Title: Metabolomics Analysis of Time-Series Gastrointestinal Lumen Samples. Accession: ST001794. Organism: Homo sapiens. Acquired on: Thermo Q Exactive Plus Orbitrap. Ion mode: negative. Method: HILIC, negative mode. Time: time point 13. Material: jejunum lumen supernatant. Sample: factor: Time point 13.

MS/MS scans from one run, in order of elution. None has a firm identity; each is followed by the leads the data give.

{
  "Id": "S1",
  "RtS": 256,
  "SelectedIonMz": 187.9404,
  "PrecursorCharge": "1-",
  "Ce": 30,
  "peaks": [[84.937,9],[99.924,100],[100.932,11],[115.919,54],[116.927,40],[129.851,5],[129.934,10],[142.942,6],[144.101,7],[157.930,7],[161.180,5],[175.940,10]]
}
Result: Reads as inorganic or metal-containing ion. (p = 0.80)

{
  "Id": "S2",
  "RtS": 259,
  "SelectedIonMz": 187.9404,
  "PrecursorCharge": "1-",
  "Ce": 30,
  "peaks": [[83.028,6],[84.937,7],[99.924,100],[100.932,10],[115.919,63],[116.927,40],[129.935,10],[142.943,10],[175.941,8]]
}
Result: Reads as inorganic or metal-containing ion. (p = 0.80)

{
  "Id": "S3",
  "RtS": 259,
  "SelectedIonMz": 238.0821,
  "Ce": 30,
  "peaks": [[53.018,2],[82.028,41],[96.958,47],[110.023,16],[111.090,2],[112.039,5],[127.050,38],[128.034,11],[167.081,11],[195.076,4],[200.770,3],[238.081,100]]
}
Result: Composition C10H12N3O4-; not identified further. Likely class: Carboxylic acids and derivatives. (p = 1.00).
Peak formulas, by exact mass: 82.028: C4H4NO-; 110.023: C5H4NO2-; 112.039: C5H6NO2-; 127.050: C5H7N2O2-; 128.034: C5H6NO3-; 167.081: C8H11N2O2-; 195.076: C9H11N2O3-; 238.081: precursor

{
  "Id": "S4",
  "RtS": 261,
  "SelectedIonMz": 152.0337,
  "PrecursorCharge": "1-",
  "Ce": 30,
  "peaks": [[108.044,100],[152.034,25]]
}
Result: Tentative composition C7H6NO3-. (p = 0.56).
Peak formulas, by exact mass: 108.044: C6H6NO-; 152.034: precursor
Possible structures for C7H7NO3 [M-H]- (probability): 3-amino-5-hydroxybenzoic acid, Nc1cc(O)cc(C(=O)O)c1 27%; none of these 73%

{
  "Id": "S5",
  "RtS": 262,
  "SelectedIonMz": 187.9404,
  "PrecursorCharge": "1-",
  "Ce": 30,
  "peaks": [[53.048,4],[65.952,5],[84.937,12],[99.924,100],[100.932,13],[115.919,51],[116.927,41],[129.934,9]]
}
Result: Reads as inorganic or metal-containing ion. (p = 0.80)

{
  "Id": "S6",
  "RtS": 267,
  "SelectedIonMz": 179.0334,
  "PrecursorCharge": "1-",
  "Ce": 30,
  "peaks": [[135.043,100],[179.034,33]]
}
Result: C9H7O4-; most likely C9H8O4 as [M-H]-. No structure assigned. (p = 0.88).
Peak formulas, by exact mass: 135.043: C8H7O2-; 179.034: precursor

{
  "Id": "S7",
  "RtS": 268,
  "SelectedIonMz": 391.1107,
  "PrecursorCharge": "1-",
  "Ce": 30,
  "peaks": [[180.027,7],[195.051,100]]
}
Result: Tentative composition C14H15N8O6-. (p = 0.81).
Peak formulas, by exact mass: 195.051: C7H7N4O3-

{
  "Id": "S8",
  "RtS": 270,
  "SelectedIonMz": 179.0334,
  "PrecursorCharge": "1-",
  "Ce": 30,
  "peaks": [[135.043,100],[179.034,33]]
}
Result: C9H7O4-; most likely C9H8O4 as [M-H]-. No structure assigned. A better scan would help confirm this. (p = 0.71).
Peak formulas, by exact mass: 135.043: C8H7O2-; 179.034: precursor
Possible structures for C9H8O4 [M-H]- (probability): Phenylmalonic acid, O=C(O)C(C(=O)O)c1ccccc1 13%; Caffeic acid, O=C(O)C=Cc1ccc(O)c(O)c1 6%; none of these 81%

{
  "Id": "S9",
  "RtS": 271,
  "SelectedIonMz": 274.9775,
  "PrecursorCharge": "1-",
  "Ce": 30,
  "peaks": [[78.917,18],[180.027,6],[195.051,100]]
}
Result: Tentative composition C6H12BrO7-. This ion alone may not settle the call.

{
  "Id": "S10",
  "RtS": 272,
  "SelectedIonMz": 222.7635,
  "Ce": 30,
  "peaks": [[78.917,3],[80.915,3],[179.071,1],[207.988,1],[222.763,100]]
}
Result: Reads as inorganic or metal-containing ion. (p = 0.65)

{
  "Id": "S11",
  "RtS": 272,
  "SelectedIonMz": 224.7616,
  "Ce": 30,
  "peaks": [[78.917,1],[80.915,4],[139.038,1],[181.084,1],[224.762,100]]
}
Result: Reads as inorganic or metal-containing ion. (p = 0.65)

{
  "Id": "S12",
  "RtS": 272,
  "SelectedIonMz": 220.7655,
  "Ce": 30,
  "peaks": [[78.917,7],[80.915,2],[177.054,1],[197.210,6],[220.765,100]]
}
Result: Reads as inorganic or metal-containing ion. A better scan would help confirm this. (p = 0.78)

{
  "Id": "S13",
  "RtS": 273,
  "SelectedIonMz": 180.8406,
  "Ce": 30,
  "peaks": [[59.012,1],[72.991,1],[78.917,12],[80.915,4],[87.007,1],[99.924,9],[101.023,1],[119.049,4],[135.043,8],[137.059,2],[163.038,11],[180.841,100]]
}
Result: Not annotated. The spectrum may be mixed.

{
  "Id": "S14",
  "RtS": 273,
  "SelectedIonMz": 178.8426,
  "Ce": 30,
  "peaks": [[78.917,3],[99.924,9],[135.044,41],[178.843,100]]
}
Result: Reads as inorganic or metal-containing ion. (p = 0.80) The spectrum may be mixed.

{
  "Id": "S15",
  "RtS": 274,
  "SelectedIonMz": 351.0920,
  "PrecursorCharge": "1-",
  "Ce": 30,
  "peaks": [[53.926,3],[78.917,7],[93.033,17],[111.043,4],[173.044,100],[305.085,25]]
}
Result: Tentative composition C13H19O11-. (p = 0.64).
Peak formulas, by exact mass: 93.033: C6H5O-; 111.043: C6H7O2-; 173.044: C7H9O5-; 305.085: C12H17O9-
